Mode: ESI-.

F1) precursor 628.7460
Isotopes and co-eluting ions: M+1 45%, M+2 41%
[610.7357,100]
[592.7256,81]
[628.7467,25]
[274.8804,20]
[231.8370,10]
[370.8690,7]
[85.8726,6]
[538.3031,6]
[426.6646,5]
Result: Likely inorganic or metal-containing ion. RT = 16.5 min Energy setting: 30.

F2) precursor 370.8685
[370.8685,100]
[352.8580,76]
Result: Likely inorganic or metal-containing ion. A better scan would help confirm this. RT = 16.5 min Energy setting: 30.

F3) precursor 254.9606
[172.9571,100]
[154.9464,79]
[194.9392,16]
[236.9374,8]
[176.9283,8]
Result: Likely inorganic or metal-containing ion. The spectrum may be mixed. RT = 16.6 min Energy setting: 30.

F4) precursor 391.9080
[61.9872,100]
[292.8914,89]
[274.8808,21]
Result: Likely inorganic or metal-containing ion. RT = 16.5 min Energy setting: 30.

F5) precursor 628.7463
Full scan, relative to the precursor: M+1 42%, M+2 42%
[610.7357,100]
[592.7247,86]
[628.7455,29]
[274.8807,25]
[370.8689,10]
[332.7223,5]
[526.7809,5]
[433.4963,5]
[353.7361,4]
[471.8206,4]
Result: Likely inorganic or metal-containing ion. RT = 16.6 min Energy setting: 30.

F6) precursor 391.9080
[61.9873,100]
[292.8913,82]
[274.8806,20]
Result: Likely inorganic or metal-containing ion. RT = 16.5 min Energy setting: 30.

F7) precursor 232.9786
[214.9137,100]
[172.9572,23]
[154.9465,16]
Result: Likely inorganic or metal-containing ion. The spectrum may be mixed. RT = 16.6 min Energy setting: 30.

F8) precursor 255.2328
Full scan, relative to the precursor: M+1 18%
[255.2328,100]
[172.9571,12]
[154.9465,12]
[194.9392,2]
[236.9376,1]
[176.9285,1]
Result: Ion formula probably C16H31O2-. RT = 16.5 min Energy setting: 30.

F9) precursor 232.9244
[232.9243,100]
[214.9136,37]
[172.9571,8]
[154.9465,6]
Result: Likely inorganic or metal-containing ion. RT = 16.6 min Energy setting: 30.

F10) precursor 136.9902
[94.9796,100] = CH3O3S- (C2H2O lost)
[76.9689,11] = CHO2S- (C2H4O2 lost)
Result: Ion formula probably C3H5O4S-. RT = 16.5 min Energy setting: 30.

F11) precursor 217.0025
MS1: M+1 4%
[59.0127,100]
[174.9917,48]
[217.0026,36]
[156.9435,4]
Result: Losses from the precursor: C2H2O to 174.9917. Tentative formulas, best first: C4H11O6P2- (score 0.73, explains 91%). The first would be C4H12O6P2 as [M-H]-. If C4H11O6P2-: assigned ions: 174.9917 C2H9O5P2-, 156.9435 CH3O5P2-, 59.0127 C2H3O2-. RT = 16.6 min Energy setting: 30.

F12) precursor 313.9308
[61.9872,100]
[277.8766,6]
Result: Likely inorganic or metal-containing ion. RT = 16.5 min Energy setting: 30.

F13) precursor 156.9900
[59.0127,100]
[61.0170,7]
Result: Losses from the precursor: H3PO4 to 59.0127. The spectrum may be mixed. RT = 16.5 min Energy setting: 30.

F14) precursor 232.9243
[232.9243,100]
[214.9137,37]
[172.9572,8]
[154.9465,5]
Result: Likely inorganic or metal-containing ion. RT = 16.5 min Energy setting: 30.

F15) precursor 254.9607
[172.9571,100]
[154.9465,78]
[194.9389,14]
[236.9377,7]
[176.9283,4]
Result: Likely inorganic or metal-containing ion. The spectrum may be mixed. RT = 16.5 min Energy setting: 30.

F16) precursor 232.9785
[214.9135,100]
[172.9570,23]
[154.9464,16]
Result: Likely inorganic or metal-containing ion. The spectrum may be mixed. RT = 16.5 min Energy setting: 30.

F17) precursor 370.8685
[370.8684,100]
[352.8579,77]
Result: Likely inorganic or metal-containing ion. A better scan would help confirm this. RT = 16.6 min Energy setting: 30.

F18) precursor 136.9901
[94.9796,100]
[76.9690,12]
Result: Likely inorganic or metal-containing ion. A better scan would help confirm this. RT = 16.6 min Energy setting: 30.

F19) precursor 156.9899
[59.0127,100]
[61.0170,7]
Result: Losses from the precursor: H3PO4 to 59.0127. The spectrum may be mixed. RT = 16.6 min Energy setting: 30.

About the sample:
Source: Mus musculus
Mass spectrometer: Thermo Q Exactive HF-X Orbitrap
Study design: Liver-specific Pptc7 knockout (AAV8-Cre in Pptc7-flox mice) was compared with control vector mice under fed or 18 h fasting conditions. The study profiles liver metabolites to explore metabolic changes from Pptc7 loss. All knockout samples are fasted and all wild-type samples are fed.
Sample metadata: genotype: wild type; material: Liver; extract: acetonitrile/methanol/water 4/4/2; treatment: fed (control); method: HILIC negative mode
Title: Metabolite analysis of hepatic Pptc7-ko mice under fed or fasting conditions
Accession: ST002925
